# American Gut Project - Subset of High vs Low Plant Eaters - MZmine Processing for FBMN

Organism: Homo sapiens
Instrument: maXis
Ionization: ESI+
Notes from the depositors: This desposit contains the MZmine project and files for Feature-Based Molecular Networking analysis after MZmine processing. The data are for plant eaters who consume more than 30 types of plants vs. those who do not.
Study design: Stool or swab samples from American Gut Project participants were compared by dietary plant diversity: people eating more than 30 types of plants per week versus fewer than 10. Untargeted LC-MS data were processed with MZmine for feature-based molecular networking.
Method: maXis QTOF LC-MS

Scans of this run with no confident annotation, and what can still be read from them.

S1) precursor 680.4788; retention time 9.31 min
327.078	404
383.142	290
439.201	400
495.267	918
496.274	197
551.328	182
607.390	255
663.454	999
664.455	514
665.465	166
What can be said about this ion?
[M+NH4]+ of C42H63O4P, probably Tris(2,4-di-tert-butylphenyl)phosphate, CC(C)(C)c1ccc(OP(=O)(Oc2ccc(C(C)(C)C)cc2C(C)(C)C)Oc2ccc(C(C)(C)C)cc2C(C)(C)C)c(C(C)(C)C)c1. Likely class: Organic phosphoric acids and derivatives.
Chance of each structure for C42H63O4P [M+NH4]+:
- Tris(2,4-di-tert-butylphenyl)phosphate, CC(C)(C)c1ccc(OP(=O)(Oc2ccc(C(C)(C)C)cc2C(C)(C)C)Oc2ccc(C(C)(C)C)cc2C(C)(C)C)c(C(C)(C)C)c1 76%
- something else 24%
Annotated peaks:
- 439.201 = C26H32O4P+
- 551.328 = C34H48O4P+ (loss of C8H19N)
- 607.390 = C38H56O4P+ (loss of C4H11N)
- 663.454 = C42H64O4P+ (loss of NH3)

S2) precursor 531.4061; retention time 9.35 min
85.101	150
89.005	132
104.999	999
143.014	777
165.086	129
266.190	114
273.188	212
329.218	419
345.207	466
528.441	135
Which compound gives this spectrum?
[M+H]+ of C30H58O5S; a weak lead is Didodecyl 3,3'-sulphinylbispropionate, CCCCCCCCCCCCOC(=O)CC[S+]([O-])CCC(=O)OCCCCCCCCCCCC or something close to it.
Chance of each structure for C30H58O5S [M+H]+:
- Didodecyl 3,3'-sulphinylbispropionate, CCCCCCCCCCCCOC(=O)CC[S+]([O-])CCC(=O)OCCCCCCCCCCCC 50%
- CCCCCCCCCCCCOC(=O)CCSCC(O)C(=O)OCCCCCCCCCCCC 4%
- something else 46%
Annotated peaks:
- 85.101 = C6H13+
- 89.005 = C3H5OS+
- 104.999 = C3H5O2S+
- 143.014 = C6H7O2S+
- 273.188 = C15H29O2S+
- 345.207 = C18H33O4S+ (loss of C12H26O)

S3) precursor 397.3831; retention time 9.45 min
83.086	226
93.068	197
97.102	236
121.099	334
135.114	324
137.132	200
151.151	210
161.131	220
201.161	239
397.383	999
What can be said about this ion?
Tentative composition C29H49+.
Chance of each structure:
- CCC(=CCC(C)C1CCC2C3CC=C4CCCCC4(C)C3CCC12C)C(C)C as [M+H]+ 7%
- CC(=CC(C)C1CCC2C3CC=C4CC(C)CCC4(C)C3CCC12C)CC(C)C as [M+H]+ 4%
- CCOC1CCC2(C)C(=CCC3C2CCC2(C)C(C(C)CCCC(C)C)CCC32)C1 as [M+H-H2O]+ 3%
- something else 86%
Annotated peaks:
- 83.086 = C6H11+
- 93.068 = C7H9+
- 97.102 = C7H13+
- 121.099 = C9H13+
- 137.132 = C10H17+
- 161.131 = C12H17+
- 201.161 = C15H21+ (loss of C14H28)
- 397.383 = precursor

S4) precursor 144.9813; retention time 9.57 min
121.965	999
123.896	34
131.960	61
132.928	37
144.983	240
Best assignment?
Tentative composition C2H7ClO3P+. Much of the strong signal is not assigned to this ion.

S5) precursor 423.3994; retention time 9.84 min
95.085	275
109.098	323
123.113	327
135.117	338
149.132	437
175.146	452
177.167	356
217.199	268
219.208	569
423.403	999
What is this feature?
Small ions: 149.132 C11H17+, 135.117 C10H15+, 95.085 C7H11+. Formula candidates: C31H51+ (54% of fragment height). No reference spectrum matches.

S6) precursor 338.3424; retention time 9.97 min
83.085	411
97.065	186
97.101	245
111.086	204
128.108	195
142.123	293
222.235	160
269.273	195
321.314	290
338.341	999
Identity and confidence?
Tentatively the lipid FA 22:1 amide (C22H43NO, [M+H]+).

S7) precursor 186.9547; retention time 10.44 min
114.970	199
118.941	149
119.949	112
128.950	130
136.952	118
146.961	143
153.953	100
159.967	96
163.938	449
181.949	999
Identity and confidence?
Likely inorganic or metal-containing ion.

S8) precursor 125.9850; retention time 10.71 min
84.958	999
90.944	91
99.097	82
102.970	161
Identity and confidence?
Reads as calcium adduct ion (CaC3H4NO2+).
